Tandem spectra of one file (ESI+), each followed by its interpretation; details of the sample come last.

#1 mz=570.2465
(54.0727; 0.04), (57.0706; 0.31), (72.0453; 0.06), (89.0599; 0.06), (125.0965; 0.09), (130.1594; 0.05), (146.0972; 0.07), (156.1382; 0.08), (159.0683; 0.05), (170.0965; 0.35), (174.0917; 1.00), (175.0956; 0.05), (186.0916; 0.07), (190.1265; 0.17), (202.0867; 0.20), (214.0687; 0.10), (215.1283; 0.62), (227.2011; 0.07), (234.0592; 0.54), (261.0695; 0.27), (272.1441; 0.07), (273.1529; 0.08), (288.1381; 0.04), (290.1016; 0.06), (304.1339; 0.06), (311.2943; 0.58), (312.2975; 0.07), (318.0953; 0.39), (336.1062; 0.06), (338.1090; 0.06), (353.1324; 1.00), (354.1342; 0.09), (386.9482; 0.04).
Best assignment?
Low-mass fragments fit 146.0972 C10H12N+, 89.0599 C4H9O2+, 57.0706 C4H9+. Candidate ion formulas, none certain: C30H40N3O4S2+, score 0.11. Retention time: 36.8 min.

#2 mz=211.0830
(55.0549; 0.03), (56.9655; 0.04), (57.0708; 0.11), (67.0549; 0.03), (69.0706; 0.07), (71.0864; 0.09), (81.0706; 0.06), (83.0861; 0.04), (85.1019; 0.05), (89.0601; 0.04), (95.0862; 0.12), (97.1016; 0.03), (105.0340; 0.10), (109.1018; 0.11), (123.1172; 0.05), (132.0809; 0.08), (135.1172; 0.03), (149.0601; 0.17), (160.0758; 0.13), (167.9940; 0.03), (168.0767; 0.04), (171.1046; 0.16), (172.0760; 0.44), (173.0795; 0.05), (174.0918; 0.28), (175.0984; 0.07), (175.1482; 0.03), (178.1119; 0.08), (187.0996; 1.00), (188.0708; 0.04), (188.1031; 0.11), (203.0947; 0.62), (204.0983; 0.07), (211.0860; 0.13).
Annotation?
Low-mass fragments fit 132.0809 C9H10N+, 95.0862 C7H11+, 69.0706 C5H9+. Retention time: 36.8 min.

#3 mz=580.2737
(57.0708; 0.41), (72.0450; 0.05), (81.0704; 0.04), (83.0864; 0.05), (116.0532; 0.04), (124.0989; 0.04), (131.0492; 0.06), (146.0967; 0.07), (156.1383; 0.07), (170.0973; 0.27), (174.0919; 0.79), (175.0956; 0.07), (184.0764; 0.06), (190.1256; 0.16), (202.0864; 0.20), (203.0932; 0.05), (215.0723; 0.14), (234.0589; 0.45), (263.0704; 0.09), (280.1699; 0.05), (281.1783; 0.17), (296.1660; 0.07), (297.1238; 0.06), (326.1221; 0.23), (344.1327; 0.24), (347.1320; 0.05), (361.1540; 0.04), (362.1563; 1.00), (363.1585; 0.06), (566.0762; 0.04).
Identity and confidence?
Low-mass fragments fit 146.0967 C10H12N+, 57.0708 C4H9+. Retention time: 36.8 min.

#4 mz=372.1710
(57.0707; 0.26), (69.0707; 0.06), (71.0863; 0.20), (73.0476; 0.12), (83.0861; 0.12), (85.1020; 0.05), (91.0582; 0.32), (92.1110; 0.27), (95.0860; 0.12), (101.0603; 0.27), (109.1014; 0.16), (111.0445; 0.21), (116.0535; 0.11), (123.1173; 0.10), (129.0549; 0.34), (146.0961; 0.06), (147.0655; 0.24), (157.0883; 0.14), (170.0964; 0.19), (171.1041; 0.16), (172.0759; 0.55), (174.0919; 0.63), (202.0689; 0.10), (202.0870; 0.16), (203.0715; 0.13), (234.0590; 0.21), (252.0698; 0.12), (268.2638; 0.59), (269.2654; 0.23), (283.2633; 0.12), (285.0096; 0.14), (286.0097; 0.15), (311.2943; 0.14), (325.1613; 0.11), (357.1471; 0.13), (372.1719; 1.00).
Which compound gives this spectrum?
Low-mass fragments fit 111.0445 C6H7O2+, 101.0603 C5H9O2+, 57.0707 C4H9+. Retention time: 36.8 min.

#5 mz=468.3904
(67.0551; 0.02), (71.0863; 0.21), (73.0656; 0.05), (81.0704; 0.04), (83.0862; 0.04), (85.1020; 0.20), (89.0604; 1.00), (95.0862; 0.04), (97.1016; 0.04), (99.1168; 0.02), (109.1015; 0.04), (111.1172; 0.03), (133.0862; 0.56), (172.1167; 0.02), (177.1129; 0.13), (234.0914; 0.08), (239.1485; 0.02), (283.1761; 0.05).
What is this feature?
Fragment formulas: 85.1020 C6H13+, 71.0863 C5H11+. [M+NH4]+ of C24H50O7; a weak lead is Hexaethylene glycol monododecyl ether, CCCCCCCCCCCCOCCOCCOCCOCCOCCOCCO or something close to it. Likely class: Organooxygen compounds. Retention time: 36.8 min.
Chance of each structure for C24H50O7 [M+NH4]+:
  Hexaethylene glycol monododecyl ether, CCCCCCCCCCCCOCCOCCOCCOCCOCCOCCO 33%
  not listed 67%

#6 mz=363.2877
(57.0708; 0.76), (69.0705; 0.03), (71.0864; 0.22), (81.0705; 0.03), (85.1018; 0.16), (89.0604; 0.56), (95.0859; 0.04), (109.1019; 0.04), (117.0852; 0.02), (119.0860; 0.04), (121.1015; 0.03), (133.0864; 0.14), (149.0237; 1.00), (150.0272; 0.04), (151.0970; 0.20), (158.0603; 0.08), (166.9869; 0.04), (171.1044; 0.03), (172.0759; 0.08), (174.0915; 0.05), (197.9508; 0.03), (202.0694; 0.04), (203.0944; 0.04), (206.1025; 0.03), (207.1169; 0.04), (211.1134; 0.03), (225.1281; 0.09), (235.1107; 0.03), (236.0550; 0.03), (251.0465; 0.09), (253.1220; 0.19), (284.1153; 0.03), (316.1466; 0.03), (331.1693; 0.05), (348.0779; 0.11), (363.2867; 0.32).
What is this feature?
Low-mass fragments fit 89.0604 C4H9O2+, 71.0864 C5H11+, 57.0708 C4H9+. Retention time: 36.8 min.

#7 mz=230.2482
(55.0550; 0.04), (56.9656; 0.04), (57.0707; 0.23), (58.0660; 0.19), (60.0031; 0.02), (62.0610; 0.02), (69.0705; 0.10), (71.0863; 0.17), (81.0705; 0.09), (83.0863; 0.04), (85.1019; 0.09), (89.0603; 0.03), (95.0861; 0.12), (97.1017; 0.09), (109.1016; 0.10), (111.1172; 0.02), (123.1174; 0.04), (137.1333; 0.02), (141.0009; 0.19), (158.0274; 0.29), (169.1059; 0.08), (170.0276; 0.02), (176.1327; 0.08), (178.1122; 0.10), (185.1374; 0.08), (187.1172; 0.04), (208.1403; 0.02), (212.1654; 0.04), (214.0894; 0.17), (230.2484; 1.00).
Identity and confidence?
Assigned ions: 109.1016 C8H13+, 95.0861 C7H11+, 81.0705 C6H9+, 71.0863 C5H11+, 69.0705 C5H9+, 57.0707 C4H9+. Composition C14H32NO+; not identified further. Retention time: 36.8 min.

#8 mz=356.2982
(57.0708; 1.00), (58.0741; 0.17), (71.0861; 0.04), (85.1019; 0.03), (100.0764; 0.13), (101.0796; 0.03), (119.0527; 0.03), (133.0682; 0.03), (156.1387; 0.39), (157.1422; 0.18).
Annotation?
Low-mass fragments fit 100.0764 C5H10NO+, 57.0708 C4H9+. Candidate ion formulas, none certain: C21H42NOS+, score 0.78. Top candidate: [M+H]+ of C21H41NOS. Retention time: 36.8 min.

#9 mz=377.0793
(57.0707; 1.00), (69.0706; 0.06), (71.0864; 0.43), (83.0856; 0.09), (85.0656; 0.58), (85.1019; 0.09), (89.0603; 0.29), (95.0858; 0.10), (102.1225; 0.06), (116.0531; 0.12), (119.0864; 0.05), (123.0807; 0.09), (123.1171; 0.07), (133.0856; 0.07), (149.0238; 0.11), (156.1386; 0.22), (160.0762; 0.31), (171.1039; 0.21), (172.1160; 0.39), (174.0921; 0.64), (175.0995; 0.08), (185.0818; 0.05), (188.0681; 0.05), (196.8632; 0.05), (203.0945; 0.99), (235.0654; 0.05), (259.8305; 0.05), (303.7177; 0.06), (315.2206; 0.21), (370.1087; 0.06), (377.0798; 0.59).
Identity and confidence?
Low-mass fragments fit 85.0656 C5H9O+, 71.0864 C5H11+, 57.0707 C4H9+. Candidate ion formulas, none certain: C18H18FN2O2S2+, score 0.30. Retention time: 36.8 min.

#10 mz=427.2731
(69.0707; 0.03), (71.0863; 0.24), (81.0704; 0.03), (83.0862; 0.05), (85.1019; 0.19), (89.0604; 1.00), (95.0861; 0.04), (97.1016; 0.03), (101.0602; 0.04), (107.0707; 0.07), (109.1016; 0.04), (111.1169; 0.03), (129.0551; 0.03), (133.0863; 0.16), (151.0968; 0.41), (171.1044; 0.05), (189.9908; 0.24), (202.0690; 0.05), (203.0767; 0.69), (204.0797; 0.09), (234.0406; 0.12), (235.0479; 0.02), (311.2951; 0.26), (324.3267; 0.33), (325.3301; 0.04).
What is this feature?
Main product ions: 151.0968 C6H15O4+, 89.0604 C4H9O2+. [M+H]+ of C20H42O7S; a weak lead is 2-[2-(2-tetradecoxyethoxy)ethoxy]ethyl hydrogen sulfate, CCCCCCCCCCCCCCOCCOCCOCCOS(=O)(=O)O or something close to it. Retention time: 36.8 min.
Chance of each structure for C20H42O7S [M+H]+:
  2-[2-(2-tetradecoxyethoxy)ethoxy]ethyl hydrogen sulfate, CCCCCCCCCCCCCCOCCOCCOCCOS(=O)(=O)O 41%
  not listed 59%

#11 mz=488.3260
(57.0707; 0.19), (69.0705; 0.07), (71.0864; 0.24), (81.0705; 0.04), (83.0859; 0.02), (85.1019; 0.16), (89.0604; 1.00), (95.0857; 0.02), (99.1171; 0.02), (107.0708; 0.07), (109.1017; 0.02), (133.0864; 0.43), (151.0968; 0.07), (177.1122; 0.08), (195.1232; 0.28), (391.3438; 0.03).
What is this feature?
Likely CCCCCCCCCCCCCCOCCOCCOCCOCCOS(=O)(=O)O or a close isomer (C22H46O8S, [M+NH4]+). Likely class: Organic sulfuric acids and derivatives. Retention time: 36.8 min.
Chance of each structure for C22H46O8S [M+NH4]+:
  CCCCCCCCCCCCCCOCCOCCOCCOCCOS(=O)(=O)O 71%
  not listed 29%

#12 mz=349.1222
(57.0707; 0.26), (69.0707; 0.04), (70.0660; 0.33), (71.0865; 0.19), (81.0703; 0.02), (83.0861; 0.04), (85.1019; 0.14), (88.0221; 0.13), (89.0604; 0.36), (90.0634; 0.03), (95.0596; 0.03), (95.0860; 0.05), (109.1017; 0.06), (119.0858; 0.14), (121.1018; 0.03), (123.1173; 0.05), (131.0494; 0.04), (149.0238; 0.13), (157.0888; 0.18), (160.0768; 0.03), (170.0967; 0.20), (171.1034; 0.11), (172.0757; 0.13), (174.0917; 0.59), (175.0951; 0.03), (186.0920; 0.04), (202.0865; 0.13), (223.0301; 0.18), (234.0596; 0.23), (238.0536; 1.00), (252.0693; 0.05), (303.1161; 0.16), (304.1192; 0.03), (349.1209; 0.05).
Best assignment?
Assigned ions: 238.0536 C11H12NO3S+, 70.0660 C4H8N+. Tentatively CN(C)c1cccc2c(S(=O)(=O)N3CCCC3C(=O)O)cccc12 (C17H20N2O4S, [M+H]+). Likely class: Naphthalenes. Retention time: 36.8 min.
Chance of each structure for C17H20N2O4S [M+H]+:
  CN(C)c1cccc2c(S(=O)(=O)N3CCCC3C(=O)O)cccc12 53%
  not listed 47%

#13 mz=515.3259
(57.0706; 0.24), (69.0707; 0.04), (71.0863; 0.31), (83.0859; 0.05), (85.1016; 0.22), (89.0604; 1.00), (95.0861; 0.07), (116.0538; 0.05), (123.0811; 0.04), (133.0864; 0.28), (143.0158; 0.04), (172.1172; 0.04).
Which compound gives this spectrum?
Low-mass fragments fit 133.0864 C6H13O3+, 89.0604 C4H9O2+, 71.0863 C5H11+. Candidate ion formulas, none certain: C24H51O9S+, score 0.40. Retention time: 36.8 min.

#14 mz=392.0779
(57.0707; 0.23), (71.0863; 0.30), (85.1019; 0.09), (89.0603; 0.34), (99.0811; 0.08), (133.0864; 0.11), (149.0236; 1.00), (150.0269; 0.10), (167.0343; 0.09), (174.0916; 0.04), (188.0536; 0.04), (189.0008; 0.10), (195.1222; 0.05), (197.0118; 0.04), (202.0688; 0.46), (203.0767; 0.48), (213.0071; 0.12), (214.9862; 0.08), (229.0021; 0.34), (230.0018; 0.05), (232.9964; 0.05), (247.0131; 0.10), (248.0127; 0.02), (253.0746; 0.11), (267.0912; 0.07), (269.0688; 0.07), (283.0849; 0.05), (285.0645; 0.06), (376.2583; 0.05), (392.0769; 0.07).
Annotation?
Low-mass fragments fit 89.0603 C4H9O2+, 71.0863 C5H11+, 57.0707 C4H9+. Candidate ion formulas, none certain: C16H19NNaO7S+, score 0.10. Retention time: 36.8 min.

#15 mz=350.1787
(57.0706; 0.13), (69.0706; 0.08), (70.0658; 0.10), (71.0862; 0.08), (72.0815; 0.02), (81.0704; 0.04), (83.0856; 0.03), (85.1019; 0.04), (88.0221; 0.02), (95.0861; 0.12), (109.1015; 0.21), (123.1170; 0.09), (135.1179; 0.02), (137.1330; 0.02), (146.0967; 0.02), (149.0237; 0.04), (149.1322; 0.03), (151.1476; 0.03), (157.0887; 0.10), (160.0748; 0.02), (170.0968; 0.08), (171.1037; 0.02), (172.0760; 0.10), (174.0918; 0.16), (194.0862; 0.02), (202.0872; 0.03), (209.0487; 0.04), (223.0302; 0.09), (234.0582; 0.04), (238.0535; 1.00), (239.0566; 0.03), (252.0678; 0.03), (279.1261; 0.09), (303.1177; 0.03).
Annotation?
Low-mass fragments fit 109.1015 C8H13+, 95.0861 C7H11+, 57.0706 C4H9+. Candidate ion formulas, none certain: C19H28NO3S+, score 0.84. Top candidate: [M+H]+ of C19H27NO3S. Retention time: 36.8 min.

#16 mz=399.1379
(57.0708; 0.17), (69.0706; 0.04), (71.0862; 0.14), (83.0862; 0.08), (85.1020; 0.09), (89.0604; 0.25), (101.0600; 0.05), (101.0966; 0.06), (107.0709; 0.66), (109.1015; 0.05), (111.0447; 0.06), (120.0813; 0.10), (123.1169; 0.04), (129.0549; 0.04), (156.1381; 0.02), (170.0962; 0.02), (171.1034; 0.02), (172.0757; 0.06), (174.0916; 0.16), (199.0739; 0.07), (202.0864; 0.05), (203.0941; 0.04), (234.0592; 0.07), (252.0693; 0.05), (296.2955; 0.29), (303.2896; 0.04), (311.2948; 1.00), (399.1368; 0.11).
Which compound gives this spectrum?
Low-mass fragments fit 107.0709 C4H11O3+, 89.0604 C4H9O2+, 57.0708 C4H9+. Retention time: 36.8 min.

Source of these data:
Source given for the study: environmental samples
Material: fracking fluid
Method: amino acid targeted analysis
Dataset: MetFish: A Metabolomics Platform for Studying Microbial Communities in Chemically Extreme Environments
